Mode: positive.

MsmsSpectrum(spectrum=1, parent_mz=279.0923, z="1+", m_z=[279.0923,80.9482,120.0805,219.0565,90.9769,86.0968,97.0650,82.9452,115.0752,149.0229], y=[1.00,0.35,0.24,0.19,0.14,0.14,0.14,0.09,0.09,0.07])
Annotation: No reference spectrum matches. No confident formula. Low-mass fragments fit 120.0805 C8H10N+, 86.0968 C5H12N+. Often a marker: 120.0805 (phenylalanine immonium), 86.0968 (leucine or isoleucine immonium); isomers are possible. Retention time: 2.6 min.

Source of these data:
Organism: Homo sapiens
MS platform: Q Exactive
Run details: material: blood plasma
Project: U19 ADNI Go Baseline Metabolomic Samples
